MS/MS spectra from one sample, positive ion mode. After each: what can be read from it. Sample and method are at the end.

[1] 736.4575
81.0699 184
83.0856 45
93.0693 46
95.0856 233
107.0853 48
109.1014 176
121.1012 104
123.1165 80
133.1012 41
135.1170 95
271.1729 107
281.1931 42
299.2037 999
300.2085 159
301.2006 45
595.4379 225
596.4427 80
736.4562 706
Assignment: Precursor loses C2H8NO4P to 595.4379. Fragments with one fitting formula: 135.1170 C10H15+, 123.1165 C9H15+, 121.1012 C9H13+, 109.1014 C8H13+, 95.0856 C7H11+, 81.0699 C6H9+. Retention 896 s.

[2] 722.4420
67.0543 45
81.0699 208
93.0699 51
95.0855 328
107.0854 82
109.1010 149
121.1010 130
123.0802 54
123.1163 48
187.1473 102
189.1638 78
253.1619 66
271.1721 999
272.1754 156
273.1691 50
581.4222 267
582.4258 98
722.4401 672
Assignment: Precursor loses C2H8NO4P to 581.4222. Fragments with one fitting formula: 123.0802 C8H11O+, 121.1010 C9H13+, 109.1010 C8H13+, 107.0854 C8H11+, 95.0855 C7H11+, 93.0699 C7H9+, 81.0699 C6H9+. Retention 866 s.

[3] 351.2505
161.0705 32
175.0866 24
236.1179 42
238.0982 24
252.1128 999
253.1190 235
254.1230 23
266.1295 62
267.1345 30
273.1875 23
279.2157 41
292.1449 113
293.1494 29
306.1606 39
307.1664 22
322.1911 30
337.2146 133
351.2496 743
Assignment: Ion formula C19H36NaO4+; adduct and structure open. This ion alone may not settle the call. Some main peaks are unassigned, so the spectrum may be mixed. Retention 878 s.

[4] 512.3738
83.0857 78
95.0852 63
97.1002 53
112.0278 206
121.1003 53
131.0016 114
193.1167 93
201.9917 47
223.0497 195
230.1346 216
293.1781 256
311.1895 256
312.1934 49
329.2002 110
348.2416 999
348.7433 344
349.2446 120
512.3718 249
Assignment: Fragments with one fitting formula: 95.0852 C7H11+, 83.0857 C6H11+. Retention 874 s.

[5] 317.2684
67.0546 68 C5H7+
69.0703 69 C5H9+
71.0856 206 C5H11+
81.0699 273 C6H9+
83.0854 137 C6H11+
85.1012 315 C6H13+
95.0856 586 C7H11+
97.1013 84 C7H13+
109.1012 295 C8H13+
111.1166 71 C8H15+
123.1166 121 C9H15+
125.1321 55 C9H17+
137.1323 84 C10H17+
225.2208 999 C15H29O+ loss of C3H8O3
226.2245 147
243.2314 106 C15H31O2+ loss of C3H6O2
299.2576 819 C18H35O3+ loss of H2O
300.2607 136
Assignment: A weak lead: MG 15:0, C18H36O4, [M+H]+. (p = 0.66). Retention 892 s.

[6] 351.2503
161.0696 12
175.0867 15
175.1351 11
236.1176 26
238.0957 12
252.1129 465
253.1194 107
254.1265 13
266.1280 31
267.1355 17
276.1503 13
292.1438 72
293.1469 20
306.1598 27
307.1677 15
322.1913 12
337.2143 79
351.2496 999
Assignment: Ion formula C19H36NaO4+; adduct and structure open. This ion alone may not settle the call. Retention 865 s.

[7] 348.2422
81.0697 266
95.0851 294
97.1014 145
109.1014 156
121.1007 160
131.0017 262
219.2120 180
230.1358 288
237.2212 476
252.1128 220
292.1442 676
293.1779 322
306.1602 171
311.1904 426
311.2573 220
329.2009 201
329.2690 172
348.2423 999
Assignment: Fragments with one fitting formula: 121.1007 C9H13+, 109.1014 C8H13+, 97.1014 C7H13+, 95.0851 C7H11+, 81.0697 C6H9+. Retention 864 s.

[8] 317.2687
71.0854 187 C5H11+
81.0699 216 C6H9+
83.0858 130 C6H11+
85.1013 289 C6H13+
95.0854 452 C7H11+
97.1010 84 C7H13+
109.1013 271 C8H13+
111.1165 77 C8H15+
123.1165 134 C9H15+
125.1326 54 C9H17+
137.1326 71 C10H17+
151.1482 49 C11H19+
207.2107 66 C15H27+
225.2211 999 C15H29O+ loss of C3H8O3
226.2245 148
243.2309 139 C15H31O2+ loss of C3H6O2
299.2576 872 C18H35O3+ loss of H2O
300.2614 158
Assignment: A weak lead: MG 15:0, C18H36O4, [M+H]+. (p = 0.66). Retention 893 s.

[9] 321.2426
79.0544 52 C6H7+
81.0696 94 C6H9+
91.0543 46 C7H7+
93.0698 77 C7H9+
95.0489 52 C6H7O+
95.0855 93 C7H11+
97.0647 42 C6H9O+
105.0692 50 C8H9+
109.0647 632 C7H9O+
121.0645 58 C8H9O+
123.0797 58 C8H11O+
165.1277 171 C11H17O+
252.1129 402
253.1202 53
265.1801 63 C16H25O3+ loss of C4H8
289.2166 94 C19H29O2+ loss of CH4O
309.1842 45
321.2422 999 C20H33O3+ (precursor)
Assignment: Likely formula C20H32O3 ([M+H]+, ion C20H33O3+). (p = 0.81). Retention 875 s.

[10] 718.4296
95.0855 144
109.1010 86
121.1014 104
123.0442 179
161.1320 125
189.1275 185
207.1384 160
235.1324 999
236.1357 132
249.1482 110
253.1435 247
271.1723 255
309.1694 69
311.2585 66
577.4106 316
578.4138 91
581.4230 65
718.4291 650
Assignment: Precursor loses C2H8NO4P to 577.4106. Fragments with one fitting formula: 161.1320 C12H17+, 123.0442 C7H7O2+, 121.1014 C9H13+, 109.1010 C8H13+, 95.0855 C7H11+. Retention 875 s.

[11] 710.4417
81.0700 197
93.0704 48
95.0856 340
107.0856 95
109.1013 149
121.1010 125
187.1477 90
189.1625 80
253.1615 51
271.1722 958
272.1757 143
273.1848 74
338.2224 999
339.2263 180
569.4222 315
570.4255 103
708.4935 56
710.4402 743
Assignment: Precursor loses C2H8NO4P to 569.4222. Fragments with one fitting formula: 121.1010 C9H13+, 109.1013 C8H13+, 107.0856 C8H11+, 95.0856 C7H11+, 81.0700 C6H9+. Retention 886 s.

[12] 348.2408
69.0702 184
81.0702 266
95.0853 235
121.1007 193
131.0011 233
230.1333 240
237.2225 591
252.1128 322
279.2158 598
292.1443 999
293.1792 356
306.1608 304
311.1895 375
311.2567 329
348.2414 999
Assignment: Fragments with one fitting formula: 121.1007 C9H13+, 95.0853 C7H11+, 81.0702 C6H9+, 69.0702 C5H9+. Retention 880 s.

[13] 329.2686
79.0540 98 C6H7+
81.0700 224 C6H9+
83.0853 228 C6H11+
93.0698 172 C7H9+
95.0855 266 C7H11+
97.1011 169 C7H13+
107.0854 131 C8H11+
109.1011 131 C8H13+
121.1009 320 C9H13+
123.1170 112 C9H15+
135.1163 256 C10H15+
137.1325 107 C10H17+
149.1319 99 C11H17+
219.2102 539 C16H27+
237.2206 999 C16H29O+ loss of C3H8O3
238.2240 157
255.2322 101 C16H31O2+ loss of C3H6O2
311.2573 512 C19H35O3+ loss of H2O
Assignment: Likely the lipid MG 16:1 (C19H36O4, [M+H]+). (p = 0.77). Retention 883 s.

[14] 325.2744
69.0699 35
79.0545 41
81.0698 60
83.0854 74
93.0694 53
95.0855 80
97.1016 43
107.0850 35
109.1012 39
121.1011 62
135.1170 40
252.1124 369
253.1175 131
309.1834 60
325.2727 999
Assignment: Ion formula probably C20H37O3+. A better scan would help confirm this. Retention 899 s.

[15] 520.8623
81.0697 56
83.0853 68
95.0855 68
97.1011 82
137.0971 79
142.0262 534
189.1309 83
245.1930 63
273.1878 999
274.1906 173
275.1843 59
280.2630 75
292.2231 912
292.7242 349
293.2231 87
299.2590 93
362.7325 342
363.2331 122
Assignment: Fragments with one fitting formula: 97.1011 C7H13+, 95.0855 C7H11+, 83.0853 C6H11+, 81.0697 C6H9+. Retention 892 s.

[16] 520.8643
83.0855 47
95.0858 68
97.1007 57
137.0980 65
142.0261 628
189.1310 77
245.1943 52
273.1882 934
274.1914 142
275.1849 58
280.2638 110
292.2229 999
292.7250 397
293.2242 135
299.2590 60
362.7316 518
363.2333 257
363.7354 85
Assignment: Fragments with one fitting formula: 97.1007 C7H13+, 95.0858 C7H11+. Retention 894 s.

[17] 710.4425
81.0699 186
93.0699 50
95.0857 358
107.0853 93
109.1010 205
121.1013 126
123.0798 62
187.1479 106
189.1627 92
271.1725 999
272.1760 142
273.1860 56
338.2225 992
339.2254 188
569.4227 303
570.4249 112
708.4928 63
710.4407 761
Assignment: Precursor loses C2H8NO4P to 569.4227. Fragments with one fitting formula: 121.1013 C9H13+, 109.1010 C8H13+, 107.0853 C8H11+, 95.0857 C7H11+, 93.0699 C7H9+, 81.0699 C6H9+. Retention 886 s.

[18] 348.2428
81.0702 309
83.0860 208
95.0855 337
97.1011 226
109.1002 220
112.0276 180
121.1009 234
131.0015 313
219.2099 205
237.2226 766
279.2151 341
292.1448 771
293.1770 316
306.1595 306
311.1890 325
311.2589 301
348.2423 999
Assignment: Fragments with one fitting formula: 121.1009 C9H13+, 97.1011 C7H13+, 95.0855 C7H11+, 83.0860 C6H11+, 81.0702 C6H9+. Retention 881 s.

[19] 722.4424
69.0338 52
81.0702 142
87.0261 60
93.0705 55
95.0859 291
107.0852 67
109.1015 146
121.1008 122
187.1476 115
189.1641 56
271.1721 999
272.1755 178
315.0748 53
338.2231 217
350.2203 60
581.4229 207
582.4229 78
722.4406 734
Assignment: Precursor loses C2H8NO4P to 581.4229. Fragments with one fitting formula: 121.1008 C9H13+, 109.1015 C8H13+, 107.0852 C8H11+, 95.0859 C7H11+, 81.0702 C6H9+, 69.0338 C4H5O+. Retention 881 s.

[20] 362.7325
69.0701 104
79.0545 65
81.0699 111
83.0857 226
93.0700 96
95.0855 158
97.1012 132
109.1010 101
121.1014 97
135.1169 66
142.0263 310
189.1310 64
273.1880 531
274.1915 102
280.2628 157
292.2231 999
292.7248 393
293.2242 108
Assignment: Fragments with one fitting formula: 135.1169 C10H15+, 121.1014 C9H13+, 109.1010 C8H13+, 97.1012 C7H13+, 95.0855 C7H11+, 93.0700 C7H9+, 83.0857 C6H11+, 81.0699 C6H9+, 79.0545 C6H7+, 69.0701 C5H9+. Retention 889 s.

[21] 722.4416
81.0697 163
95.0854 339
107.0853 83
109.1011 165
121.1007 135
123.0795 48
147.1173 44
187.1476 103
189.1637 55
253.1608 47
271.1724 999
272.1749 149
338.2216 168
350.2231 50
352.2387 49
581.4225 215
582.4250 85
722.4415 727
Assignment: Precursor loses C2H8NO4P to 581.4225. Fragments with one fitting formula: 121.1007 C9H13+, 109.1011 C8H13+, 107.0853 C8H11+, 95.0854 C7H11+, 81.0697 C6H9+. Retention 880 s.

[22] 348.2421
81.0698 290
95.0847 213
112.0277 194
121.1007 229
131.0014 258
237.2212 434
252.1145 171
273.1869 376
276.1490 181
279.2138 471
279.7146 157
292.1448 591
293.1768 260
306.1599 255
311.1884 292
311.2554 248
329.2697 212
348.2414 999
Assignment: Fragments with one fitting formula: 121.1007 C9H13+, 81.0698 C6H9+. Retention 878 s.

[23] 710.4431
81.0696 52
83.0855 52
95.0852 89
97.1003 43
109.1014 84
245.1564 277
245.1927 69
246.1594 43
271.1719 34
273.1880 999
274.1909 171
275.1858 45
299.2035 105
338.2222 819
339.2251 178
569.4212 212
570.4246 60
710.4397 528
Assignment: Fragments with one fitting formula: 109.1014 C8H13+, 95.0852 C7H11+, 83.0855 C6H11+, 81.0696 C6H9+. Retention 874 s.

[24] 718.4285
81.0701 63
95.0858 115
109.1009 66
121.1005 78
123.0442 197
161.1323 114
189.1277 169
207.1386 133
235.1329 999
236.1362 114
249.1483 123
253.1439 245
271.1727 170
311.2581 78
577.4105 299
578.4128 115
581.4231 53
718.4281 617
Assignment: Precursor loses C2H8NO4P to 577.4105. Fragments with one fitting formula: 161.1323 C12H17+, 123.0442 C7H7O2+, 109.1009 C8H13+, 95.0858 C7H11+, 81.0701 C6H9+. Retention 877 s.

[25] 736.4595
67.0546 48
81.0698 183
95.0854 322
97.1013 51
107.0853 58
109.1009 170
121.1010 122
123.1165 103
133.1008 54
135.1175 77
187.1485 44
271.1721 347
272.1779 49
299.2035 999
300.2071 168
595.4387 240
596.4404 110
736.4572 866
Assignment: Fragments with one fitting formula: 133.1008 C10H13+, 123.1165 C9H15+, 121.1010 C9H13+, 109.1009 C8H13+, 107.0853 C8H11+, 97.1013 C7H13+, 95.0854 C7H11+, 81.0698 C6H9+. Retention 897 s.

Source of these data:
Organism or sample type: Pseudoalteromonas
MS platform: impact II
Material: bacterial culture from coral isolate
Extract: dried (lyophilized) material
Keywords: microbeMAAST, Burkholderia, Virbrio
MassIVE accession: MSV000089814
